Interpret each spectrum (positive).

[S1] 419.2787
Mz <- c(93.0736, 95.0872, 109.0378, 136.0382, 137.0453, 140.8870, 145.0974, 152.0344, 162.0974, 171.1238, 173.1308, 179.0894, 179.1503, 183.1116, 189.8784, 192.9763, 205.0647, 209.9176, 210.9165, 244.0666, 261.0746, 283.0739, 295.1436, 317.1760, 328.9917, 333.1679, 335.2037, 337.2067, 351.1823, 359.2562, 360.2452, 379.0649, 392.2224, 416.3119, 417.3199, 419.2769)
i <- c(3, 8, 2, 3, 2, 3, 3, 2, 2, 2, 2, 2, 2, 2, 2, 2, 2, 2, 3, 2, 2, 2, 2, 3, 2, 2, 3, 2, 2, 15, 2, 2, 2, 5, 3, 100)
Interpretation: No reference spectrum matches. No confident formula. Mass differences fit C2H4O2 to 359.2562. Small ions: 171.1238 C7H15N4O+, 145.0974 C6H13N2O2+. tR 10.8 min.

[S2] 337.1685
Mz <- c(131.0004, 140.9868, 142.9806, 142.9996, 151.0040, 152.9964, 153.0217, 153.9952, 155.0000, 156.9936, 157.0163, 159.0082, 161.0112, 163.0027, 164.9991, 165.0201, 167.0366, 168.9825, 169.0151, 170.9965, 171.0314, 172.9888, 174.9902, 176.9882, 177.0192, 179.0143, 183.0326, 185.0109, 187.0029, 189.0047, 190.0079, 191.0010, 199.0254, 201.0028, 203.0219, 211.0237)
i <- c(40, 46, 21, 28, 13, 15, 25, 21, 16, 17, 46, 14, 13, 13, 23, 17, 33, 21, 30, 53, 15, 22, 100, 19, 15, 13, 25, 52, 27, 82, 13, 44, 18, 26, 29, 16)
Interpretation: Likely metal adduct ion. (p = 0.71). tR 10.8 min.

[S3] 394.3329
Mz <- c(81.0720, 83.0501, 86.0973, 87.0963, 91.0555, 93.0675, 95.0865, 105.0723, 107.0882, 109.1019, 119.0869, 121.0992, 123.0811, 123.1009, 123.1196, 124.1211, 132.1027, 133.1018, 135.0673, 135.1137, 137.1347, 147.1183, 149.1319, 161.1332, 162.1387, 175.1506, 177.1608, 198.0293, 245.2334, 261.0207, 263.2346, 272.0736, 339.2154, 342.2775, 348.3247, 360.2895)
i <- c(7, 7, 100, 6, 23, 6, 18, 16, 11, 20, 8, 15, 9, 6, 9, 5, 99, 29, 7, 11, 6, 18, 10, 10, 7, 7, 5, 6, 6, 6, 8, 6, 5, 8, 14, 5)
ion <- c(NA, "C5H7O+", "C5H12N+", NA, NA, NA, "C7H11+", NA, NA, "C8H13+", NA, NA, "C8H11O+", NA, NA, NA, "C6H14NO2+", "C10H13+", NA, NA, NA, NA, "C11H17+", "C12H17+", NA, NA, NA, NA, NA, NA, NA, NA, NA, NA, "C23H42NO+ (loss of CH2O2)", "C23H38NO2+ (loss of CH6O)")
Interpretation: Likely the lipid FA 18:2 amide of leucine (C24H43NO3, [M+H]+). (p = 0.87). tR 10.8 min.

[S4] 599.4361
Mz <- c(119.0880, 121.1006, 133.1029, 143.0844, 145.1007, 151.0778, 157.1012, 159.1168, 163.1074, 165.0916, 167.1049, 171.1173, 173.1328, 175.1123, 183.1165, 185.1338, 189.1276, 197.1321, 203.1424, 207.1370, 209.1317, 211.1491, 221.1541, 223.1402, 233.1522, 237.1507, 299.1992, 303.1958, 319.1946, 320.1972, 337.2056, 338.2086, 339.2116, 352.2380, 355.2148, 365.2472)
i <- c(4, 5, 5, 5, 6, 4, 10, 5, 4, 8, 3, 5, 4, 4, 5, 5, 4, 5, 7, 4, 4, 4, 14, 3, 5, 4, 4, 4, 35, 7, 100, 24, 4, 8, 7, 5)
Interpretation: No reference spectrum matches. No confident formula. Small ions: 171.1173 C13H15+, 165.0916 C10H13O2+, 157.1012 C12H13+, 145.1007 C11H13+. tR 10.8 min.

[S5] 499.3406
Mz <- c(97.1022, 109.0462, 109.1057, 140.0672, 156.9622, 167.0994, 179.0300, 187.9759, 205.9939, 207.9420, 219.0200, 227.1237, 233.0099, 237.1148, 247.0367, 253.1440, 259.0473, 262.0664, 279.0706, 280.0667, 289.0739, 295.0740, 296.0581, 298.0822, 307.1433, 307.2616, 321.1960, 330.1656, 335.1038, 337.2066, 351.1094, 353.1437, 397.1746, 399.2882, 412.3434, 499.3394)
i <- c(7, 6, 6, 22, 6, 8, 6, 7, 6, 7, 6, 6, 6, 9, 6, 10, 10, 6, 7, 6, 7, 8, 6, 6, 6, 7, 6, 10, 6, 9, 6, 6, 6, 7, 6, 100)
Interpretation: Tentative composition C29H48NaO5+. This scan alone may not settle the call. tR 10.8 min.

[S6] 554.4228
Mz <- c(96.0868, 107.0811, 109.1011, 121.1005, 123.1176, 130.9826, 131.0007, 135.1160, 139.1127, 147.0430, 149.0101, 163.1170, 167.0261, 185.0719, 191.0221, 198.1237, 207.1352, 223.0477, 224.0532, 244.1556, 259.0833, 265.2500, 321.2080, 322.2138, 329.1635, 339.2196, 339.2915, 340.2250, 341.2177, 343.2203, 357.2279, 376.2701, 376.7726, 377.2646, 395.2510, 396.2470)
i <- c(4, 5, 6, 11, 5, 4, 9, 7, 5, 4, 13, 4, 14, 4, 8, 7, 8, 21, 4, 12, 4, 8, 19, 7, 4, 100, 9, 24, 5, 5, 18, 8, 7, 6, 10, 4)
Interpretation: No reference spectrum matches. No confident formula. Small ions: 123.1176 C9H15+, 121.1005 C9H13+, 109.1011 C8H13+, 107.0811 C3H11N2O2+. tR 10.9 min.

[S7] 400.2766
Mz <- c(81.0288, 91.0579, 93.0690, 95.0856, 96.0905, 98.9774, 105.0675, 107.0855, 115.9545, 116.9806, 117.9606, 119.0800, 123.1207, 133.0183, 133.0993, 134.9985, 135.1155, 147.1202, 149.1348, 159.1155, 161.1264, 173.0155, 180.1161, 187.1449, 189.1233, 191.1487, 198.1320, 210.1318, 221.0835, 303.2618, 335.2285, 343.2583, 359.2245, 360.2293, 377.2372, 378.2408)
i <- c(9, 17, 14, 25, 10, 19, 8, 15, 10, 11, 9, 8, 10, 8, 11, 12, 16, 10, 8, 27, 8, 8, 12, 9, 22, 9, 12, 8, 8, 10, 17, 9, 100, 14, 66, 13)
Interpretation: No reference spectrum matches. No confident formula. Small ions: 107.0855 C8H11+, 95.0856 C7H11+. tR 10.9 min.

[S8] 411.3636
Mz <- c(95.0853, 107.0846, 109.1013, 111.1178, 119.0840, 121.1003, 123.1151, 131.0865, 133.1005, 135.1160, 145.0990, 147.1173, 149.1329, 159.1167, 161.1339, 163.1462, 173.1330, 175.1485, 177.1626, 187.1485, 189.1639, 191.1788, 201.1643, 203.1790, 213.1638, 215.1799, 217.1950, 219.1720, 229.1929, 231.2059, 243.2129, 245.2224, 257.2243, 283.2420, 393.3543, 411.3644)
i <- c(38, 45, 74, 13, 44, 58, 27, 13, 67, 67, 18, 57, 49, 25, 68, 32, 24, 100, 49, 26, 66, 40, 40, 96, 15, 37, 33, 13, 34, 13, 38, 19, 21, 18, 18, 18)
ion <- c("C7H11+", "C8H11+", "C8H13+", "C8H15+", NA, "C9H13+", NA, "C10H11+", "C10H13+", "C10H15+", NA, "C11H15+", "C11H17+", "C12H15+", NA, NA, "C13H17+", "C13H19+", NA, "C14H19+", "C14H21+", "C14H23+", "C15H21+", "C15H23+", "C16H21+", "C16H23+", "C16H25+", NA, NA, NA, NA, NA, NA, "C21H31+", NA, "C29H47O+ (precursor)")
Interpretation: Ion C29H47O+, likely [M+H]+ of C29H46O; structure open. Likely class: Prenol lipids. (p = 0.83). tR 10.9 min.
Ranked candidates for C29H46O [M+H]+: CC1(C)CCC2CCC3(C)C(=CCC4C5(C)CCC(=O)C(C)(C)C5CCC43C)C2C1, p=0.26; CC1CCC2(C)CCC3(C)C(=CCC4C5(C)CCC(=O)C(C)C5CCC43C)C2C1C, p=0.03; something else, p=0.71

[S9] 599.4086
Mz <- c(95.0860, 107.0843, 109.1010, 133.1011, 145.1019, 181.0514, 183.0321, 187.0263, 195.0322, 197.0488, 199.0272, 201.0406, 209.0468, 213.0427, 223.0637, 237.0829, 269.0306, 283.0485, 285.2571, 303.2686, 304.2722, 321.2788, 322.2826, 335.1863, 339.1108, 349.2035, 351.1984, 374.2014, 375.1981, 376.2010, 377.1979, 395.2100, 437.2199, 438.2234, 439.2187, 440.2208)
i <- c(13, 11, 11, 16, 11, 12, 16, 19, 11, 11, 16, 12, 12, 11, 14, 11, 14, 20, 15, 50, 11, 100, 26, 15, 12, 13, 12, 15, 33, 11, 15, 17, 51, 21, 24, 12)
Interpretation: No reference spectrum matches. No confident formula. Small ions: 145.1019 C11H13+, 133.1011 C10H13+, 109.1010 C8H13+, 95.0860 C7H11+. tR 11.0 min.

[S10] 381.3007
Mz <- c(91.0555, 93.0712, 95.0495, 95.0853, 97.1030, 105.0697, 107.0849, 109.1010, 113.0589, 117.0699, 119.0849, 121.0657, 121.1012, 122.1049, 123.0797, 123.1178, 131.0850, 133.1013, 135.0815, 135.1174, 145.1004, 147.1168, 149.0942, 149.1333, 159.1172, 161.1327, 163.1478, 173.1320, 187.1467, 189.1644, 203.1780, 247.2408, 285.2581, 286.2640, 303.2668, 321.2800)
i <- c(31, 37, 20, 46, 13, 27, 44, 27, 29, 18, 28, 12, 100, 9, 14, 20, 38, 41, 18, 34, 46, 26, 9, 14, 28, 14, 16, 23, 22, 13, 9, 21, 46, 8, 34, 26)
ion <- c(NA, NA, "C6H7O+", "C7H11+", NA, "C8H9+", "C8H11+", "C8H13+", "C6H9O2+", "C9H9+", "C9H11+", "C8H9O+", "C9H13+", NA, "C8H11O+", "C9H15+", "C10H11+", "C10H13+", "C9H11O+", "C10H15+", "C11H13+", "C11H15+", NA, "C11H17+", "C12H15+", "C12H17+", "C12H19+", "C13H17+", NA, "C14H21+", NA, NA, "C21H33+ (loss of C2H8O4)", NA, NA, "C21H37O2+ (loss of C2H4O2)")
Interpretation: Ion C23H41O4+, likely [M+H]+ of C23H40O4; structure open. (p = 0.70). tR 11.0 min.

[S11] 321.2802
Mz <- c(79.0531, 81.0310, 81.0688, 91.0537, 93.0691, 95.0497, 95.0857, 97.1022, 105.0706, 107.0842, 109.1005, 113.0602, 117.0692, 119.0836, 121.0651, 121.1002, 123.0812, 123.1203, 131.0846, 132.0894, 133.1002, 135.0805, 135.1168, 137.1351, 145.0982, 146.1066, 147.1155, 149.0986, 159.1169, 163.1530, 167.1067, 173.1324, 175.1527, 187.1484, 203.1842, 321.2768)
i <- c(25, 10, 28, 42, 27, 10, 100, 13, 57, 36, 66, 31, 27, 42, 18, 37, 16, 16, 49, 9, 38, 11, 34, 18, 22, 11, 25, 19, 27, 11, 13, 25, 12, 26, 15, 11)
ion <- c(NA, NA, NA, "C7H7+", "C7H9+", "C6H7O+", "C7H11+", "C7H13+", "C8H9+", NA, "C8H13+", "C6H9O2+", "C9H9+", NA, "C8H9O+", NA, "C8H11O+", NA, NA, NA, NA, "C9H11O+", "C10H15+", NA, NA, NA, NA, NA, "C12H15+", NA, "C10H15O2+", "C13H17+", NA, NA, NA, "C21H37O2+ (precursor)")
Interpretation: Tentative composition C21H37O2+. This scan alone may not settle the call. (p = 0.78). tR 11.0 min.

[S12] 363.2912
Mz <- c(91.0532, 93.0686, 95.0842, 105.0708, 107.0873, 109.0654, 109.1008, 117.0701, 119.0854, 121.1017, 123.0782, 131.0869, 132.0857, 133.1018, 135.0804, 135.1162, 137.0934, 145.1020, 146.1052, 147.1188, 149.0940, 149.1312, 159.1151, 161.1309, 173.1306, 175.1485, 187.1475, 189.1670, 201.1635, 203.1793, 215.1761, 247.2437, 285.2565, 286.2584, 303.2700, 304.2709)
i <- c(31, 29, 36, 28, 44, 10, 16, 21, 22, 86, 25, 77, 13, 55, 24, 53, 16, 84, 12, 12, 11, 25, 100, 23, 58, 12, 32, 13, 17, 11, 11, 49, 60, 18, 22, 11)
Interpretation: Tentative composition C23H39O3+. This scan alone may not settle the call. tR 11.0 min.

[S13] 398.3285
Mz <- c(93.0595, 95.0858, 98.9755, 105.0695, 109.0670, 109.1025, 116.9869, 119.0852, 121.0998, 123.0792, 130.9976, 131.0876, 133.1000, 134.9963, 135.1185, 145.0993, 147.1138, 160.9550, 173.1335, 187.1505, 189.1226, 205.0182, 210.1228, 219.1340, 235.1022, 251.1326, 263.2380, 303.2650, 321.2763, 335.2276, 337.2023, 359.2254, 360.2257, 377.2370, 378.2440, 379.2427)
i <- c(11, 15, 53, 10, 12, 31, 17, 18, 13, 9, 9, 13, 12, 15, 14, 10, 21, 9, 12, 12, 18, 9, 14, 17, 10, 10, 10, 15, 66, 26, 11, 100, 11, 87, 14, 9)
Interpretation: Tentative composition C23H44NO4+. This ion alone may not settle the call. Much of the strong signal is not assigned to this ion. tR 11.1 min.

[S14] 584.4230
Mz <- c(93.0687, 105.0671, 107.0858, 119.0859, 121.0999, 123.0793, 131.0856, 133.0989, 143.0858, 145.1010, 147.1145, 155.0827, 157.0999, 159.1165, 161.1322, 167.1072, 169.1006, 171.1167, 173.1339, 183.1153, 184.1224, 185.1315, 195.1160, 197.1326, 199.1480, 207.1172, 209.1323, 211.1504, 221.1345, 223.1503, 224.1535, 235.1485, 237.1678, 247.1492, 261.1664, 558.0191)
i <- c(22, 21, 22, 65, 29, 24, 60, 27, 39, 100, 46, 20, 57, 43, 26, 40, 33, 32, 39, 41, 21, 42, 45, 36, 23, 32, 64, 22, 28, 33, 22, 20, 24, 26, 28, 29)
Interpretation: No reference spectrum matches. No confident formula. Small ions: 171.1167 C13H15+, 169.1006 C13H13+, 167.1072 C10H15O2+, 161.1322 C12H17+, 159.1165 C12H15+, 145.1010 C11H13+, 143.0858 C11H11+, 131.0856 C10H11+, 119.0859 C9H11+, 107.0858 C8H11+. tR 11.1 min.

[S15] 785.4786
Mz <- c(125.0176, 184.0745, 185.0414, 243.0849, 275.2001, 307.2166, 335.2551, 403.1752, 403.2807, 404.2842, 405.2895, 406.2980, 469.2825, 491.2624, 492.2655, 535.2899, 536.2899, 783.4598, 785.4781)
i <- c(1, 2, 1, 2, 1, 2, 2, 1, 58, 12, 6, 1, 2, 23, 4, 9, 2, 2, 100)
ion <- c(NA, NA, NA, NA, NA, NA, NA, NA, "C23H40NaO4+", NA, NA, NA, NA, NA, NA, NA, NA, NA, "C43H71NaO9P+ (precursor)")
Interpretation: Tentative composition C43H71NaO9P+. This ion alone may not settle the call. (p = 0.56). tR 11.1 min.

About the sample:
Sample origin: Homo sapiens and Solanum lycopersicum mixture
Instrument: maXis
Serum percent: 0
Extract: 70/30 methanol/water, SPE Oasis HLB
Material: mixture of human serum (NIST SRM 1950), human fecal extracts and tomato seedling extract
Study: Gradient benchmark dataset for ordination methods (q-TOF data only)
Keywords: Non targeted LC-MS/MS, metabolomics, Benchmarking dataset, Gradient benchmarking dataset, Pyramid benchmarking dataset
